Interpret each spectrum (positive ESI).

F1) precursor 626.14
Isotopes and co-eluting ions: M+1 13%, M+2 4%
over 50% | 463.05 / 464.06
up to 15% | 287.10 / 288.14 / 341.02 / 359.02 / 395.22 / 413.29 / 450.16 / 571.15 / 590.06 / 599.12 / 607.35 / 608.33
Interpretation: Ion formula probably C27H29O17+. The selected precursor is its M+1 isotope peak. (p = 0.70). tR 17.9 min. CE 35.

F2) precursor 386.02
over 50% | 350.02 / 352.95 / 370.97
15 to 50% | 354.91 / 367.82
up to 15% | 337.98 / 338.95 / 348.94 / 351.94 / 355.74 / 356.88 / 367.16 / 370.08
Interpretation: Reads as inorganic or metal-containing ion. (p = 0.65). tR 19.2 min. CE 35.

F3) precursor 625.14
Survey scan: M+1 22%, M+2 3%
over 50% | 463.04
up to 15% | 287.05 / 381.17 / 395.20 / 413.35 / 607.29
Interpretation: Ion formula probably C27H29O17+. This scan alone may not settle the call. tR 18.1 min. CE 35.

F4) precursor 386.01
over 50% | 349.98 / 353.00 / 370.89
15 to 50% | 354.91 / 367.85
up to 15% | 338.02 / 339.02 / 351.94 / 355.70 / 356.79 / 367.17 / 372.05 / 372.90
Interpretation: Reads as inorganic or metal-containing ion. (p = 0.65). tR 19.3 min. CE 35.

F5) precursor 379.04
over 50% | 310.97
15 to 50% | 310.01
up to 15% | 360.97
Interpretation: Reads as inorganic or metal-containing ion. This scan alone may not settle the call. (p = 0.78). tR 17.0 min. CE 35.

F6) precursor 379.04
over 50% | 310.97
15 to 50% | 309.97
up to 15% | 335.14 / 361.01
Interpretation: Reads as inorganic or metal-containing ion. (p = 0.65). tR 17.1 min. CE 35.

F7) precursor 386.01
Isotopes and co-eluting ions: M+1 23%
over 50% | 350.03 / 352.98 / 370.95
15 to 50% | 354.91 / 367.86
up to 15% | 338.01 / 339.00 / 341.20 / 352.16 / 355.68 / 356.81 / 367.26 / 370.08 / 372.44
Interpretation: Reads as inorganic or metal-containing ion. This scan alone may not settle the call. (p = 0.78). tR 19.5 min. CE 35.

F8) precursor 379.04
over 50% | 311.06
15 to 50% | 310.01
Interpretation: Reads as inorganic or metal-containing ion. This scan alone may not settle the call. (p = 0.78). tR 16.7 min. CE 35.

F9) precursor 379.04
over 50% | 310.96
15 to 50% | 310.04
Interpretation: Reads as inorganic or metal-containing ion. This scan alone may not settle the call. (p = 0.78). tR 16.8 min. CE 35.

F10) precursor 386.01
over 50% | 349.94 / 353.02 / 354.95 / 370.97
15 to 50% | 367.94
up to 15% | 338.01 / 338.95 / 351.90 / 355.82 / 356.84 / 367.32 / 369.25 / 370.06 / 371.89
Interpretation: Reads as inorganic or metal-containing ion. (p = 0.65). tR 19.4 min. CE 35.

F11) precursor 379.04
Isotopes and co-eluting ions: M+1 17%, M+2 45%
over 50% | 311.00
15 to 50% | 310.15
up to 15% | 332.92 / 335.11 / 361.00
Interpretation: Reads as inorganic or metal-containing ion. This scan alone may not settle the call. (p = 0.78). tR 17.1 min. CE 35.

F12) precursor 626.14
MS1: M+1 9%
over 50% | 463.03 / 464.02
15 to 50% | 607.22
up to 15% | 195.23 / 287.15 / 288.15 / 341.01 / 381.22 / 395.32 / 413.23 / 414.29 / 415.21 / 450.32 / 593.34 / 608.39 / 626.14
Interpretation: Ion formula probably C27H29O17+. The selected precursor is its M+1 isotope peak. tR 18.1 min. CE 35.

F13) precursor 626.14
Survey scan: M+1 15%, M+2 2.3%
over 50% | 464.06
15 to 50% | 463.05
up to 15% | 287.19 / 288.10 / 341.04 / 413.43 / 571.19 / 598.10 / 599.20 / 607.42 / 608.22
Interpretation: Ion formula probably C27H29O17+. The selected precursor is its M+1 isotope peak. (p = 0.70). tR 18.0 min. CE 35.

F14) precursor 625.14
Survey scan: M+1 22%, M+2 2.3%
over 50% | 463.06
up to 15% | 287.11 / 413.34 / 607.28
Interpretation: Ion formula probably C27H29O17+. This scan alone may not settle the call. tR 18.1 min. CE 35.

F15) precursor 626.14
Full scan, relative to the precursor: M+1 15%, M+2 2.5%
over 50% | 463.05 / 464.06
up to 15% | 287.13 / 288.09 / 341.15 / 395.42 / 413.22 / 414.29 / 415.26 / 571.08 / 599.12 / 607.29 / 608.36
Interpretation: Ion formula probably C27H29O17+. The selected precursor is its M+1 isotope peak. (p = 0.70). tR 18.0 min. CE 35.

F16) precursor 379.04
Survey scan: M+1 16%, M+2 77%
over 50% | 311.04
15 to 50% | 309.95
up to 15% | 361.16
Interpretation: Reads as inorganic or metal-containing ion. This scan alone may not settle the call. (p = 0.78). tR 17.1 min. CE 35.

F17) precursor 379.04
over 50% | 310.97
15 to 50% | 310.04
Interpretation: Reads as inorganic or metal-containing ion. This scan alone may not settle the call. (p = 0.78). tR 16.7 min. CE 35.

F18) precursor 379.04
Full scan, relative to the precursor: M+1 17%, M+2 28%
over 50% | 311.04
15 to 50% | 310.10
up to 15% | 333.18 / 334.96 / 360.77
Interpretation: Reads as inorganic or metal-containing ion. This scan alone may not settle the call. (p = 0.78). tR 17.2 min. CE 35.

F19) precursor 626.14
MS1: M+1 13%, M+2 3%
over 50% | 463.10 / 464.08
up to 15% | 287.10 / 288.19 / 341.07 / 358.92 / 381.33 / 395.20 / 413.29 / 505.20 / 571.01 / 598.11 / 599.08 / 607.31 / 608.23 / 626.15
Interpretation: Ion formula probably C27H29O17+. The selected precursor is its M+1 isotope peak. (p = 0.70). tR 18.0 min. CE 35.

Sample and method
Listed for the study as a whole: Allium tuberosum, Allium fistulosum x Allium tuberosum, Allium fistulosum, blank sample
Instrument: LTQ-FT (Thermo Fisher Scientific)
Sample: organism: Allium fistulosum; tissue: leaf; cultivar: Nissatonegi
Data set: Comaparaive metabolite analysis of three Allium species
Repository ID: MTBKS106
